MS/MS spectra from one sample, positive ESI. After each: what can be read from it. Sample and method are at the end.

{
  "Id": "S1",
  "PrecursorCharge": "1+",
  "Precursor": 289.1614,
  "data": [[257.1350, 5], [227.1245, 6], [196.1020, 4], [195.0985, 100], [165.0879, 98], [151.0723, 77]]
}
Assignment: Tentatively COCN(CO)c1nc(N)nc(N(COC)COC)n1 (C10H20N6O4, [M+H]+). Observed at 3.1 min.
Possible structures for C10H20N6O4 [M+H]+ (probability): COCN(CO)c1nc(N)nc(N(COC)COC)n1 50%; COCNc1nc(NCOC)nc(N(CO)COC)n1 13%; other 37%
Peaks: 257.1350 = C9H17N6O3+ (loss of CH4O); 227.1245 = C8H15N6O2+ (loss of C2H6O2); 195.0985 = C7H11N6O+ (loss of C3H10O3)

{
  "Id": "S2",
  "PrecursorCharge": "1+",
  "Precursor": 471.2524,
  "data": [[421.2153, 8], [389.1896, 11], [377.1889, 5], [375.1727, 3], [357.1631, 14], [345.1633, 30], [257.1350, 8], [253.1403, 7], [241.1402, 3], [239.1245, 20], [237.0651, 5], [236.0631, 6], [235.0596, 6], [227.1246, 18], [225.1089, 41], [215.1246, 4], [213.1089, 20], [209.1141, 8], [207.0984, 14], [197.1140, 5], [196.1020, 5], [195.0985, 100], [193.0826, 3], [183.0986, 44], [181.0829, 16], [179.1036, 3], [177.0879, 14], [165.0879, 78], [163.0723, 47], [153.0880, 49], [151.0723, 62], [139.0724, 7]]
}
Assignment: No formula scored well. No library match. Observed at 3.1 min.

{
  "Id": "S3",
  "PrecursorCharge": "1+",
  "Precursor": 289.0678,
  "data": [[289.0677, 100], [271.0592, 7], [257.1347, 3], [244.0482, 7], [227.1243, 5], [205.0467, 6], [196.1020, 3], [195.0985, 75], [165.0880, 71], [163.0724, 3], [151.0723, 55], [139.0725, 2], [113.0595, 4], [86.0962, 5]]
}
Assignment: The ion is C13H14NaO6+. This ion alone may not settle the call. Observed at 3.0 min.

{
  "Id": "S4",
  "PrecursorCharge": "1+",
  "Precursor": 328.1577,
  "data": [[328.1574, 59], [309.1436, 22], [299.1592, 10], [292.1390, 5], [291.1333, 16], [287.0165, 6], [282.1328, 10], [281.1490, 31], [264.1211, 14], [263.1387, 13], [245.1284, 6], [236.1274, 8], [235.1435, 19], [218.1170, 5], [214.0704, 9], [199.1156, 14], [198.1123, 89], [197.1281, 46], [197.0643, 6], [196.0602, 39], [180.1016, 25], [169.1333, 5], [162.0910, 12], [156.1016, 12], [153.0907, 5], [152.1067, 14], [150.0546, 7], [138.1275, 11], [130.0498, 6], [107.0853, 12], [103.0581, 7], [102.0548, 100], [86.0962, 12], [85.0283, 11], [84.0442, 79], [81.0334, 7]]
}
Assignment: Low-mass fragments fit 156.1016 C8H14NO2+, 152.1067 C9H14NO+, 138.1275 C9H16N+, 130.0498 C5H8NO3+, 107.0853 C8H11+, 102.0548 C4H8NO2+, 86.0962 C5H12N+, 85.0283 C4H5O2+, 84.0442 C4H6NO+, 81.0334 C5H5O+. Commonly read as 84.0442 (glutamate or glutamine fragment), though other structures fit. Formula candidates: C16H26NO4S+, score 0.10. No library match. Observed at 3.1 min.

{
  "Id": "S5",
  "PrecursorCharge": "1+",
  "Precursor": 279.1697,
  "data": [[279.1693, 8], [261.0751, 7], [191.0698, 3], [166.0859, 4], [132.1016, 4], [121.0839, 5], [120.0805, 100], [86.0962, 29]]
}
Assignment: [M+H]+ of C15H22N2O3; a weak lead is H-Phe-Leu-OH, CC(C)CC(NC(=O)C(N)Cc1ccccc1)C(=O)O or something close to it. Class: Carboxylic acids and derivatives. Observed at 3.0 min.
Peaks: 279.1693 = C15H23N2O3+ precursor; 120.0805 = C8H10N+; 86.0962 = C5H12N+

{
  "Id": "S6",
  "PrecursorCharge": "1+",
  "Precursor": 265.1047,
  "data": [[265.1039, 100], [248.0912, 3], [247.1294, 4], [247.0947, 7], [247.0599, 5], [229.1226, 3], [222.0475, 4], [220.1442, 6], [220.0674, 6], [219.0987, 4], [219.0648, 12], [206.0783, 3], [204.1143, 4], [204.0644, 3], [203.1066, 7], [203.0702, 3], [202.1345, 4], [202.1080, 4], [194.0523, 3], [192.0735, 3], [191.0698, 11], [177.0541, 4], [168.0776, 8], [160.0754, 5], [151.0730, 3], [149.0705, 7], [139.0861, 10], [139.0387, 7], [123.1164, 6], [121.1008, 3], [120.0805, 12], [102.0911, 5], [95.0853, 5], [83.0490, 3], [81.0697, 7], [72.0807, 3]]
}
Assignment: Neutral losses: H2O to 247.0947, CH2O2 to 219.0987. Low-mass fragments fit 139.0861 C7H11N2O+, 139.0387 C7H7O3+, 123.1164 C9H15+, 121.1008 C9H13+, 120.0805 C8H10N+, 102.0911 C5H12NO+, 95.0853 C7H11+, 83.0490 C5H7O+, 81.0697 C6H9+, 72.0807 C4H10N+. Commonly read as 120.0805 (phenylalanine immonium), though other structures fit. No formula scored well. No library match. Observed at 3.0 min.

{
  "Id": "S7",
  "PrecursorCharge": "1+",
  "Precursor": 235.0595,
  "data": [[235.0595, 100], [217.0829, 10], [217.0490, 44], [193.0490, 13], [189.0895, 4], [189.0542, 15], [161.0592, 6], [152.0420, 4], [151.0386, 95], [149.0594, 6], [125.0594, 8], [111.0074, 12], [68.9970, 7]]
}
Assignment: Likely formula C12H10O5 ([M+H]+, ion C12H11O5+). Observed at 3.0 min.
Possible structures for C12H10O5 [M+H]+ (probability): 6-(2,4-dihydroxy-6-methylphenyl)-4-hydroxypyran-2-one, Cc1cc(O)cc(O)c1-c1cc(O)cc(=O)o1 37%; 3-acetyl-4,7-dihydroxy-5-methylchromen-2-one, CC(=O)c1c(O)c2c(C)cc(O)cc2oc1=O 12%; 6-[(3,5-dihydroxyphenyl)methyl]-4-hydroxypyran-2-one, O=c1cc(O)cc(Cc2cc(O)cc(O)c2)o1 3%; other 48%
Peaks: 235.0595 = C12H11O5+ precursor; 217.0490 = C12H9O4+ (loss of H2O); 193.0490 = C10H9O4+ (loss of C2H2O); 189.0542 = C11H9O3+ (loss of CH2O2); 161.0592 = C10H9O2+ (loss of C2H2O3); 151.0386 = C8H7O3+ (loss of C4H4O2); 149.0594 = C9H9O2+ (loss of C3H2O3); 111.0074 = C5H3O3+; 68.9970 = C3HO2+

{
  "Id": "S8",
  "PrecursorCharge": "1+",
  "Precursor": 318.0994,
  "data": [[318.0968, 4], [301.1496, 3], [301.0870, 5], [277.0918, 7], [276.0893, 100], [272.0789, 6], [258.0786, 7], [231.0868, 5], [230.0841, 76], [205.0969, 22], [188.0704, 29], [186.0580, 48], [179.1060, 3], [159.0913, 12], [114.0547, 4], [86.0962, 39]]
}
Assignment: Neutral losses: C2H2O to 276.0893, C5H8O4 to 186.0580. Low-mass fragments fit 159.0913 C10H11N2+, 86.0962 C5H12N+. Commonly read as 86.0962 (leucine or isoleucine immonium), though other structures fit. No formula scored well. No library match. Observed at 3.1 min.

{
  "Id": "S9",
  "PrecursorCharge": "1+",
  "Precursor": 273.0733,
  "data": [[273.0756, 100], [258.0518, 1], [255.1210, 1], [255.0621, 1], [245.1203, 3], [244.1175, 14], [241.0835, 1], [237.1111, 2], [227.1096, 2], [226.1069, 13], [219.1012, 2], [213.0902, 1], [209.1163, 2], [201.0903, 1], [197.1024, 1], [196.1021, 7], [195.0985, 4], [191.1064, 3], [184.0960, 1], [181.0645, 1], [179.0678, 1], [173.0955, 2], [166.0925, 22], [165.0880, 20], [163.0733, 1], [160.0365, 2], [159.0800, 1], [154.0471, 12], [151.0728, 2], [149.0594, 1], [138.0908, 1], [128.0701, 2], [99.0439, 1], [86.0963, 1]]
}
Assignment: Low-mass fragments fit 138.0908 C8H12NO+, 128.0701 C6H10NO2+. No formula scored well. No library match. Observed at 3.0 min.

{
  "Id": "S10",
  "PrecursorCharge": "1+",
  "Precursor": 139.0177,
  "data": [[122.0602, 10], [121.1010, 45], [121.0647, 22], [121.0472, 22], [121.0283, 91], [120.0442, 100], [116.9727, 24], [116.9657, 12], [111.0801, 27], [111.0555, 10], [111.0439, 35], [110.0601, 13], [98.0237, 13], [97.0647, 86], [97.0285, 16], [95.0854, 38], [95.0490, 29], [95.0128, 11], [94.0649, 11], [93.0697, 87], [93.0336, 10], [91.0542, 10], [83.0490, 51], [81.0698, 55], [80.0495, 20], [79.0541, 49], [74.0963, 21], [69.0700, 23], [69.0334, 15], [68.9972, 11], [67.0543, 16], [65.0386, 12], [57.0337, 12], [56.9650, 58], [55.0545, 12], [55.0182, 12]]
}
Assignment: Low-mass fragments fit 65.0386 C5H5+, 57.0337 C3H5O+, 55.0545 C4H7+. No formula scored well. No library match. Observed at 3.0 min.

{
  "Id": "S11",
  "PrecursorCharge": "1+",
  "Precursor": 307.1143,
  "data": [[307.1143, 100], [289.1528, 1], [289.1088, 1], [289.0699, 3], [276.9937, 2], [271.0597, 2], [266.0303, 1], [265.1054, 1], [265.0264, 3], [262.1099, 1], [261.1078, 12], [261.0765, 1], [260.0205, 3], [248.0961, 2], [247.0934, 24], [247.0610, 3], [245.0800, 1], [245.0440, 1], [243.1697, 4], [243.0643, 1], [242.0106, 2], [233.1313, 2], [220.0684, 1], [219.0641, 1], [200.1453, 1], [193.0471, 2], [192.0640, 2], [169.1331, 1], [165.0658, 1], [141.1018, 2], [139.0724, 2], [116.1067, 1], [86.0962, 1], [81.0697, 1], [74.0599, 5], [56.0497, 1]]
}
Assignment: Likely formula C14H20O6 ([M+Na]+, ion C14H20NaO6+). Observed at 3.0 min.

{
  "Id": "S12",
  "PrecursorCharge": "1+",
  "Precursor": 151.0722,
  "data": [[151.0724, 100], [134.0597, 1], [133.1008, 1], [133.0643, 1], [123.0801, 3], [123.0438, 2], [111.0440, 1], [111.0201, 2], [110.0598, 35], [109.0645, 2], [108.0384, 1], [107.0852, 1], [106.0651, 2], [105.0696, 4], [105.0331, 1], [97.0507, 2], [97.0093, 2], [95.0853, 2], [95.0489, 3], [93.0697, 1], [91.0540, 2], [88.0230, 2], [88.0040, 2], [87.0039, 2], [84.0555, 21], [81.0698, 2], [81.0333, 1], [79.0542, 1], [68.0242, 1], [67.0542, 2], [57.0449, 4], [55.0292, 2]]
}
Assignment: Low-mass fragments fit 110.0598 C6H8NO+, 109.0645 C7H9O+, 106.0651 C7H8N+, 95.0853 C7H11+, 95.0489 C6H7O+, 84.0555 C3H6N3+, 81.0698 C6H9+, 67.0542 C5H7+, 57.0449 C2H5N2+. No formula scored well. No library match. Observed at 3.1 min.

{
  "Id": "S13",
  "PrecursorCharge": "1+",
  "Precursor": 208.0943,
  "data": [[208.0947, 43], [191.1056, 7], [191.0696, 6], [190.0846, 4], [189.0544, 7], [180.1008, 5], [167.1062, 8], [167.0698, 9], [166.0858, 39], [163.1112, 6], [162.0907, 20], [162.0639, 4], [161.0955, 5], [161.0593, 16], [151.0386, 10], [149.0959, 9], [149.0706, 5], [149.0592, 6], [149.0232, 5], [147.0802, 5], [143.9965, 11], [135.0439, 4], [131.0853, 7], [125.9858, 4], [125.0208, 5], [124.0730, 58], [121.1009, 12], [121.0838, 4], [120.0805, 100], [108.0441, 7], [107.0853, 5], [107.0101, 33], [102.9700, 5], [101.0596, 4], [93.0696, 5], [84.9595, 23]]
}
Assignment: Best ion formula, uncertain: C9H15NNaO3+. The call may need more than this one scan. Observed at 3.0 min.
Peaks: 208.0947 = C9H15NNaO3+ precursor; 167.0698 = C9H11O3+ (loss of H4NNa); 166.0858 = C9H12NO2+ (loss of H3NaO); 149.0592 = C9H9O2+ (loss of H6NNaO); 135.0439 = C8H7O2+ (loss of CH8NNaO); 125.0208 = C4H6NaO3+ (loss of C5H9N); 124.0730 = C5H11NNaO+ (loss of C4H4O2); 121.1009 = C9H13+ (loss of H2NNaO3); 120.0805 = C8H10N+ (loss of CH5NaO3); 108.0441 = C6H6NO+; 107.0853 = C8H11+; 107.0101 = C4H4NaO2+; 101.0596 = C5H9O2+; 93.0696 = C7H9+

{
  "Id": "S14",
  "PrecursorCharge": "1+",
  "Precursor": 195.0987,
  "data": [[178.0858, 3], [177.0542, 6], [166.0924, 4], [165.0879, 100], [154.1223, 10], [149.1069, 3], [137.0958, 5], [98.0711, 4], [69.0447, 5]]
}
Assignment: Best ion formula, uncertain: C7H11N6O+. May be an in-source fragment. Observed at 3.0 min.
Peaks: 165.0879 = C6H9N6+ (loss of CH2O); 69.0447 = C3H5N2+

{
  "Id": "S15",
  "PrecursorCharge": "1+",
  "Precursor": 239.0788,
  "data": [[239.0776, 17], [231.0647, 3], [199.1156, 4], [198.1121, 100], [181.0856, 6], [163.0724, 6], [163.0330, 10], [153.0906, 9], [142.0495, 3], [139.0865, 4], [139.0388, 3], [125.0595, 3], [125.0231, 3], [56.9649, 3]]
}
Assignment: The ion is C12H12N2NaO2+. This ion alone may not settle the call. Some main peaks are unassigned, so the spectrum may be mixed. Observed at 3.0 min.

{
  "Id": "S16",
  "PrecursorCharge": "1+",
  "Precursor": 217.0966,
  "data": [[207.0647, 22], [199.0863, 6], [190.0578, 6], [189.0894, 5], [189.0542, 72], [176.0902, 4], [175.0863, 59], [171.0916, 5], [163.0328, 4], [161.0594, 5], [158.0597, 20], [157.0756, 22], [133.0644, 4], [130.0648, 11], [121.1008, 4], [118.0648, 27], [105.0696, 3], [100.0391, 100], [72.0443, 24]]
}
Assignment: Likely N-Acetyl-beta-oxotryptamine, CC(=O)NCC(=O)c1c[nH]c2ccccc12 (C12H12N2O2, [M+H]+). Observed at 3.0 min.
Possible structures for C12H12N2O2 [M+H]+ (probability): N-Acetyl-beta-oxotryptamine, CC(=O)NCC(=O)c1c[nH]c2ccccc12 70%; N-[(1S)-1-(1H-indol-3-yl)-2-oxoethyl]acetamide, CC(=O)NC(C=O)c1c[nH]c2ccccc12 4%; other 26%
Peaks: 199.0863 = C12H11N2O+ (loss of H2O); 175.0863 = C10H11N2O+ (loss of C2H2O); 171.0916 = C11H11N2+ (loss of CH2O2); 161.0594 = C10H9O2+ (loss of C2H4N2); 158.0597 = C10H8NO+ (*CC(=O)c1c[nH]c2ccccc12); 157.0756 = C10H9N2+ (loss of C2H4O2); 130.0648 = C9H8N+ indolylmethyl (quinolinium); 118.0648 = C8H8N+ (*c1c[nH]c2ccccc12); 100.0391 = C4H6NO2+ (*C(=O)CNC(C)=O); 72.0443 = C3H6NO+

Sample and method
Organism: Alternaria
Mass spectrometer: Q Exactive
Method: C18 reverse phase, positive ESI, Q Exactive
Time: 3 weeks
Extract: ethyl acetate
Material: fungal culture extract
Dataset: Chemical and Genetic Fungal Diversity
Keywords: LCMS, ALTERNARIA
Accession: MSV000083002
